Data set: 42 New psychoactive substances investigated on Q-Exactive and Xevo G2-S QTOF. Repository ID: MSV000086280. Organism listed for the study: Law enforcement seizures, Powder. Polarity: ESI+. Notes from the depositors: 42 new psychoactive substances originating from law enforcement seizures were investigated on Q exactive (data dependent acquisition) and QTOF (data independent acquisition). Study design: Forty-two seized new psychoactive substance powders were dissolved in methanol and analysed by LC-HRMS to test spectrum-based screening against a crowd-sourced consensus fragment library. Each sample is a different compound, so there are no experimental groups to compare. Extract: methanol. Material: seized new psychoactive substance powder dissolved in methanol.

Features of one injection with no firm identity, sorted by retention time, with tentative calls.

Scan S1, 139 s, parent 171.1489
(55.056, 7) = C4H7+ (C5H12N2O lost)
(72.045, 54) = C3H6NO+ (C6H13N lost)
(83.086, 17) = C6H11+ (C3H8N2O lost)
(88.953, 13)
(89.072, 67) = C3H9N2O+ (C6H10 lost)
(97.009, 6)
(109.103, 6) = C8H13+ (CH6N2O lost)
(128.021, 11)
(129.022, 5)
(130.019, 7)
(148.020, 6)
(148.979, 6)
(153.093, 4)
(171.149, 100) = C9H19N2O+ (precursor)
Interpretation: C9H19N2O+; most likely C9H18N2O as [M+H]+. No structure assigned. (p = 0.90).
Candidates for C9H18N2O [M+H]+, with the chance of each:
- 3-Cyclohexyl-1,1-dimethylurea, CN(C)C(=O)NC1CCCCC1 0.48
- none of these 0.52

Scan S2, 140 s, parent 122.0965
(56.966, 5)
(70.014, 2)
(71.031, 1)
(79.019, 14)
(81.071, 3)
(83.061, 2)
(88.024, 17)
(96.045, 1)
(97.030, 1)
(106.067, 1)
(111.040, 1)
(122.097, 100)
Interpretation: Composition C8H12N+; not identified further. This scan alone may not settle the call.

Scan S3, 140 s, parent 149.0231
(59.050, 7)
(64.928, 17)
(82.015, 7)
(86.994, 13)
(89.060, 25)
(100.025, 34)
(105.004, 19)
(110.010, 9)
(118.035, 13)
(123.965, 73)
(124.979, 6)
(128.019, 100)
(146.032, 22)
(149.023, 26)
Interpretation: Ion formula probably C8H5O3+. This spectrum alone may not be enough to confirm it. Some main peaks are unassigned, so the spectrum may be mixed.

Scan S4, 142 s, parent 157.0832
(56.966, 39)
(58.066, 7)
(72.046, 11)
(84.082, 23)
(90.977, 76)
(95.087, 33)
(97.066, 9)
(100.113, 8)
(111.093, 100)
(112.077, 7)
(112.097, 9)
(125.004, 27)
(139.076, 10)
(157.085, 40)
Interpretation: Unassigned.

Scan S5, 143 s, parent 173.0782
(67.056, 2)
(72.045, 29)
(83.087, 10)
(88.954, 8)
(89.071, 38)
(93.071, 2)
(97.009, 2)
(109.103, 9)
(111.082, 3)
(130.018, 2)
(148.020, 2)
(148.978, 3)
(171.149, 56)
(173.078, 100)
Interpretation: Ion formula probably C6H14NaO4+. This spectrum alone may not be enough to confirm it. Some main peaks are unassigned, so the spectrum may be mixed.

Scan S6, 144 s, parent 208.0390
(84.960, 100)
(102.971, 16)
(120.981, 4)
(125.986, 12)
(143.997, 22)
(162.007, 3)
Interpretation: Probably not a sample metabolite as such: calcium adduct ion, CaC7H10N3O2+. (p = 0.80)

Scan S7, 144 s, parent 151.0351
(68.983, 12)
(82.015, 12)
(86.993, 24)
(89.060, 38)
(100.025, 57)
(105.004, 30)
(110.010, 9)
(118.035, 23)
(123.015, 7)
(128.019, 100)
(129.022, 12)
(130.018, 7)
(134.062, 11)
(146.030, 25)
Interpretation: Probably not a sample metabolite as such: magnesium adduct ion, MgC5H7N2O2+. (p = 0.79)

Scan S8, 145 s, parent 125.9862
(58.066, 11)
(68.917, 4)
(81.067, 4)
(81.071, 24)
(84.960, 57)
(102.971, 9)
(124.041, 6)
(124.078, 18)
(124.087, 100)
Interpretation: Unknown.
